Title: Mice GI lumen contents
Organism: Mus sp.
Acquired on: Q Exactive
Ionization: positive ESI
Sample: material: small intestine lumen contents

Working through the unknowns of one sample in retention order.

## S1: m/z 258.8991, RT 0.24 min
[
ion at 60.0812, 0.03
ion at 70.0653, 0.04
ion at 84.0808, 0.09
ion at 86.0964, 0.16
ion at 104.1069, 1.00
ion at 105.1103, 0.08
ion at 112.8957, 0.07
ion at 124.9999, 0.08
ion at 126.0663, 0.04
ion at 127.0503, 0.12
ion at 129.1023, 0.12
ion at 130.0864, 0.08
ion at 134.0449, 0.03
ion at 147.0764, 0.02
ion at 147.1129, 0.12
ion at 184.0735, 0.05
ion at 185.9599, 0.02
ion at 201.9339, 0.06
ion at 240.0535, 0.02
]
Formula: undetermined. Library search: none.

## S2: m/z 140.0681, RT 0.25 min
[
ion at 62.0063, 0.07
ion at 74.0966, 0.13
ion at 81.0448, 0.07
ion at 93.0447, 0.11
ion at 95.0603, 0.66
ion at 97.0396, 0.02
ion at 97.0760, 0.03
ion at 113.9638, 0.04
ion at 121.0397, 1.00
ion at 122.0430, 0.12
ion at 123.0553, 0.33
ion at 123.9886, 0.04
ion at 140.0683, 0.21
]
The ion is C5H11NNaO2+. This ion alone may not settle the call. Much of the strong signal is not assigned to this ion.

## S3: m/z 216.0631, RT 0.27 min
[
ion at 60.0448, 0.06 [C2H6NO+]
ion at 62.0604, 0.19 [C2H8NO+]
ion at 70.0654, 1.00 [C4H8N+]
ion at 72.0448, 0.04
ion at 72.0810, 0.28 [C4H10N+]
ion at 78.9556, 0.04
ion at 80.9479, 0.24
ion at 84.0445, 0.07 [C4H6NO+]
ion at 84.0556, 0.18
ion at 84.0808, 0.12 [C5H10N+]
ion at 84.9598, 0.04
ion at 90.0549, 0.25 [C3H8NO2+]
ion at 90.9766, 0.07
ion at 98.9189, 0.05
ion at 98.9843, 0.18 [H4O4P+]
ion at 100.0757, 0.05 [C5H10NO+]
ion at 106.0496, 0.03
ion at 116.0705, 0.07 [C5H10NO2+ (H5O4P lost)]
ion at 126.0528, 0.10
ion at 128.9511, 0.07
ion at 129.1023, 0.06
ion at 130.0501, 0.04 [C5H8NO3+ (H7O3P lost)]
ion at 147.0766, 0.06
ion at 150.0144, 0.04
ion at 157.0057, 0.03
ion at 158.0811, 0.04
ion at 159.0276, 0.04
ion at 159.0653, 0.04
ion at 171.0763, 0.05
ion at 173.0210, 0.06 [C3H10O6P+ (C2H5N lost)]
ion at 177.0080, 0.03
ion at 180.9044, 0.04
ion at 198.0535, 0.04 [C5H13NO5P+ (H2O lost)]
ion at 199.0715, 0.13
ion at 199.1078, 0.09
ion at 200.1032, 0.04
]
Likely glycerol-3-phosphoethanolamine, NCCOP(=O)(O)OCC(O)CO (C5H14NO6P, [M+H]+). This scan alone may not settle the call. Estimated probability 0.75.
Chance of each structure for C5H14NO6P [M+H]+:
- 0.75 glycerol-3-phosphoethanolamine, NCCOP(=O)(O)OCC(O)CO
- 0.25 something else

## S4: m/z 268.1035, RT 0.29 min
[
ion at 104.1069, 0.10
ion at 105.1103, 0.05
ion at 110.0714, 0.07 [C5H8N3+]
ion at 132.0769, 0.07 [C4H10N3O2+]
ion at 136.0620, 1.00 [C5H6N5+ protonated adenine]
ion at 137.0459, 0.61 [C5H5N4O+]
ion at 156.0767, 0.12 [C6H10N3O2+]
ion at 209.9963, 0.02
ion at 268.1041, 0.09 [precursor]
]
Likely Adenosine, Nc1ncnc2c1ncn2C1OC(CO)C(O)C1O (C10H13N5O4, [M+H]+). Estimated probability 0.79.
Chance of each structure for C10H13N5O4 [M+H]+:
- 0.79 Adenosine, Nc1ncnc2c1ncn2C1OC(CO)C(O)C1O
- 0.21 something else

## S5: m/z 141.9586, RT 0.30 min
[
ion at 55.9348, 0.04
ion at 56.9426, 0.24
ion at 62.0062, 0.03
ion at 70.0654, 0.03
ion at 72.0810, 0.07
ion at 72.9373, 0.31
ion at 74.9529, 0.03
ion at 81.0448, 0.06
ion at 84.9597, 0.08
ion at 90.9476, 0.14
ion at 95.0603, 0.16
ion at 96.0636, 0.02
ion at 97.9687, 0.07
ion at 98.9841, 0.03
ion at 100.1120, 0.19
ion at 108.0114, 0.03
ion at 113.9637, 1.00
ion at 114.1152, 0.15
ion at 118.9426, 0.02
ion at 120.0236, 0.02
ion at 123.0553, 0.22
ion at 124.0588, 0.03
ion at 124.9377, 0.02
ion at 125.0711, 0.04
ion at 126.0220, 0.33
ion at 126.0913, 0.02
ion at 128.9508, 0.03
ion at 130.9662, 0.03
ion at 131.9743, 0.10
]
Likely inorganic or metal-containing ion. Estimated probability 0.80.

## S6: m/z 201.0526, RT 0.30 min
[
ion at 57.0339, 0.02
ion at 62.0604, 0.03
ion at 62.9820, 0.04
ion at 70.0653, 0.03
ion at 72.0810, 0.05
ion at 76.0395, 0.02
ion at 84.0807, 0.03
ion at 84.9598, 0.07
ion at 86.0964, 0.04
ion at 88.0869, 0.03
ion at 98.9841, 1.00 [H4O4P+]
ion at 100.0755, 0.06
ion at 102.0913, 0.09
ion at 115.9793, 0.04
ion at 116.0706, 0.04
ion at 126.0220, 0.07
ion at 127.0155, 0.50 [C2H8O4P+ (C3H6O2 lost)]
ion at 128.1434, 0.05
ion at 131.9743, 0.07
ion at 132.9696, 0.03
ion at 135.0029, 0.03
ion at 158.9638, 0.03
ion at 159.9689, 0.05
ion at 192.0540, 0.03
]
Likely formula C5H13O6P ([M+H]+, ion C5H14O6P+). Estimated probability 0.83.
Chance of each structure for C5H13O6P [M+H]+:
- 0.19 1,3-dihydroxypropan-2-yl ethyl hydrogen phosphate, CCOP(=O)(O)OC(CO)CO
- 0.17 2,3-dihydroxypropyl ethyl hydrogen phosphate, CCOP(=O)(O)OCC(O)CO
- 0.64 something else

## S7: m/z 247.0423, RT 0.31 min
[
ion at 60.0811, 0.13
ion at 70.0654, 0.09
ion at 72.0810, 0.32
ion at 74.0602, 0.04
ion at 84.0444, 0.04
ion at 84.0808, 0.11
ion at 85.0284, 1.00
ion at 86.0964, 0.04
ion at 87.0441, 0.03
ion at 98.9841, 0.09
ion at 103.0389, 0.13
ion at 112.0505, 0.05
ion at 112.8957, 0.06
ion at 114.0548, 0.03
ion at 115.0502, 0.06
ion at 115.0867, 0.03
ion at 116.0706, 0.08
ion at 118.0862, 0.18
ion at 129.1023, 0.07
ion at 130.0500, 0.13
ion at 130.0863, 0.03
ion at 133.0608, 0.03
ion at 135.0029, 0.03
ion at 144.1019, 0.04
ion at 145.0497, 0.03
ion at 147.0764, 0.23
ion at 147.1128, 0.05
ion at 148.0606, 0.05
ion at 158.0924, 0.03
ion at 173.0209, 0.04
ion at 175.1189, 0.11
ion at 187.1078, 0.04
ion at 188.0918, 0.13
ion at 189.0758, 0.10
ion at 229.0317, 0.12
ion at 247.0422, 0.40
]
Mass differences fit H2O to 229.0317. Low-mass fragments fit 115.0502 C4H7N2O2+, 112.0505 C4H6N3O+, 103.0389 C4H7O3+, 85.0284 C4H5O2+. Often a marker: 85.0284 (the acylcarnitine marker); isomers are possible. Ranked ion formulas (unconfirmed): C5H15N2O5S2+ 0.24. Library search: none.

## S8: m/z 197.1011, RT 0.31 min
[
ion at 62.0604, 0.74 [C2H8NO+]
ion at 70.0653, 0.03
ion at 72.0810, 0.06 [C4H10N+]
ion at 85.0284, 0.05 [C4H5O2+]
ion at 103.0391, 0.02
ion at 110.0713, 0.03
ion at 137.0459, 1.00
ion at 137.0687, 0.10 [C5H10N2NaO+ (CH4N2O lost)]
ion at 138.0530, 0.10 [C5H9NNaO2+ (CH5N3 lost)]
ion at 152.0705, 0.04
ion at 153.1387, 0.03
ion at 156.0768, 0.03
ion at 179.0903, 0.16 [C6H12N4NaO+ (H2O lost)]
ion at 180.0743, 0.04
ion at 180.0940, 0.03
ion at 197.1012, 0.04 [precursor]
]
Likely formula C6H14N4O2 ([M+Na]+, ion C6H14N4NaO2+). Estimated probability 0.80.
Chance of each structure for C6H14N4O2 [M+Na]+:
- 0.12 Arginine, NC(N)=NCCCC(N)C(=O)O
- 0.88 something else

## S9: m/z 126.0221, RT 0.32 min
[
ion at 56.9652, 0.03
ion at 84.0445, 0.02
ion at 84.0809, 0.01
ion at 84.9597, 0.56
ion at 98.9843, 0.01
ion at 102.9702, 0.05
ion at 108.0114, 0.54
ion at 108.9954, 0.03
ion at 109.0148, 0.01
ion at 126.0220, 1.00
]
The ion is C2H8NO3S+.

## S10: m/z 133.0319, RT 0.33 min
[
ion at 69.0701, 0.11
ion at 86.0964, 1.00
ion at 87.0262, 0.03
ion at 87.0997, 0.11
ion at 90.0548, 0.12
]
Low-mass fragments fit 69.0701 C5H9+. Formula: undetermined. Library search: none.

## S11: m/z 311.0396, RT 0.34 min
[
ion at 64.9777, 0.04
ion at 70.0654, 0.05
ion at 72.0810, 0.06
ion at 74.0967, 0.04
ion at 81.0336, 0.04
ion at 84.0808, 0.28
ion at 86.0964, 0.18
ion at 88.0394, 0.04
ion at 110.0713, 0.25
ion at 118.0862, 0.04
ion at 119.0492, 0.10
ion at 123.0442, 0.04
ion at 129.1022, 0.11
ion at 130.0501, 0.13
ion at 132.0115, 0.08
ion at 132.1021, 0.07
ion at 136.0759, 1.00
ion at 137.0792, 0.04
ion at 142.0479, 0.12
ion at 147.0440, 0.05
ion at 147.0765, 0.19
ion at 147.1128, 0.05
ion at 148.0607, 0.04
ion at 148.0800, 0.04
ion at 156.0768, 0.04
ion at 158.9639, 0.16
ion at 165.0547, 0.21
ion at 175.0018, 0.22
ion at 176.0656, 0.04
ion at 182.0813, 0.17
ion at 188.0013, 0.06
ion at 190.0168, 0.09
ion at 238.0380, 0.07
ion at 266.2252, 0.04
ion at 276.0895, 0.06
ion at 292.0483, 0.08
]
Low-mass fragments fit 147.0765 C5H11N2O3+, 130.0501 C5H8NO3+, 110.0713 C5H8N3+, 86.0964 C5H12N+, 84.0808 C5H10N+, 72.0810 C4H10N+. Often a marker: 110.0713 (histidine immonium), 86.0964 (leucine or isoleucine immonium), 84.0808 (lysine or pipecolate immonium); isomers are possible. Formula: undetermined. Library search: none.

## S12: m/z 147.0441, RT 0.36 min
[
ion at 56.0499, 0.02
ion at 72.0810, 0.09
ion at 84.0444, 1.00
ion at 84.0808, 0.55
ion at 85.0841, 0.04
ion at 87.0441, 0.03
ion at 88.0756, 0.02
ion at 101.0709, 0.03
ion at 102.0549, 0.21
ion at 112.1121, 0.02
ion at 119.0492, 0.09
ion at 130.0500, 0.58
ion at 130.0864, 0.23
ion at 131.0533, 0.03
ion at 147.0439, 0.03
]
Low-mass fragments fit 84.0808 C5H10N+, 84.0444 C4H6NO+, 72.0810 C4H10N+. Often a marker: 84.0808 (lysine or pipecolate immonium), 84.0444 (glutamate or glutamine fragment); isomers are possible. Formula: undetermined. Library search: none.

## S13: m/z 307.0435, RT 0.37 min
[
ion at 86.0964, 0.12
ion at 122.0714, 0.07 [C6H8N3+]
ion at 144.0479, 0.09
ion at 164.0818, 0.22 [C8H10N3O+]
ion at 165.0849, 0.03
ion at 173.1285, 0.02
ion at 174.0387, 0.43 [C4H6N4O4+•]
ion at 175.0017, 0.92 [C5H4KN4O+]
ion at 175.0421, 0.04
ion at 176.0052, 0.04
ion at 176.0659, 0.09 [C5H10N3O4+]
ion at 176.9999, 0.03
ion at 307.0436, 1.00 [precursor]
]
[M+K]+ of C10H12N4O5; best candidate, uncertain: Inosine, O=c1nc[nH]c2c1ncn2C1OC(CO)C(O)C1O. This ion alone may not settle the call. Estimated probability 0.64.

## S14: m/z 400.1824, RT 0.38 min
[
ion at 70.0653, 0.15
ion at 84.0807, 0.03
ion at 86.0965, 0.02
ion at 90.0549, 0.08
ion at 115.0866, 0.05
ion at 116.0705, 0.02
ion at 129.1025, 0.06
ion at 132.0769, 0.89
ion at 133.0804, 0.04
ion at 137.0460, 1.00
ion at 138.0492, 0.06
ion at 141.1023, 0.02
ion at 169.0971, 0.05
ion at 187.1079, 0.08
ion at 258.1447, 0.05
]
Low-mass fragments fit 137.0460 C5H5N4O+, 129.1025 C6H13N2O+, 90.0549 C3H8NO2+, 70.0653 C4H8N+. Ranked ion formulas (unconfirmed): C16H26N5O7+ 0.36. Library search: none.

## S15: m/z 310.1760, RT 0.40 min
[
ion at 70.0654, 0.87 [C4H8N+]
ion at 71.0687, 0.03
ion at 84.0808, 0.03
ion at 86.0964, 0.04
ion at 98.0600, 0.24 [C5H8NO+]
ion at 110.0714, 0.02
ion at 116.0707, 0.24 [C5H10NO2+]
ion at 126.0551, 0.25 [C6H8NO2+]
ion at 132.0118, 0.02
ion at 136.0759, 0.05 [C8H10NO+]
ion at 167.1179, 0.05 [C9H15N2O+]
ion at 175.0017, 0.02
ion at 175.0477, 0.02
ion at 176.0656, 0.02
ion at 188.0013, 0.02
ion at 195.1130, 0.19 [C10H15N2O2+]
ion at 213.1234, 1.00 [C10H17N2O3+ (C5H7NO lost)]
ion at 214.1270, 0.12
ion at 310.1758, 0.41 [precursor]
]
Likely Pro-Pro-Pro, O=C(O)C1CCCN1C(=O)C1CCCN1C(=O)C1CCCN1 or a close isomer (C15H23N3O4, [M+H]+). Estimated probability 0.78.
Chance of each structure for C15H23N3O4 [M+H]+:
- 0.78 Pro-Pro-Pro, O=C(O)C1CCCN1C(=O)C1CCCN1C(=O)C1CCCN1
- 0.22 something else

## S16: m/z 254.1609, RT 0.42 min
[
ion at 70.0654, 0.03
ion at 110.0715, 0.05 [C5H8N3+]
ion at 123.0554, 0.04 [C6H7N2O+]
ion at 167.1178, 0.05 [C9H15N2O+ (C2H5N3O lost)]
ion at 194.1290, 0.13 [C10H16N3O+ (CH4N2O lost)]
ion at 195.1131, 0.91 [C10H15N2O2+ (CH5N3 lost)]
ion at 196.1165, 0.08
ion at 237.1341, 0.06 [C11H17N4O2+ (NH3 lost)]
ion at 254.1609, 1.00 [precursor]
]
Tentatively Verpacamide A, NC(N)=NCCCC1NC(=O)C2CCCN2C1=O or a related isomer (C11H19N5O2, [M+H]+). Likely class: Carboxylic acids and derivatives. Estimated probability 0.59.
Chance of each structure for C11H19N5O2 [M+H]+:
- 0.59 Verpacamide A, NC(N)=NCCCC1NC(=O)C2CCCN2C1=O
- 0.41 something else
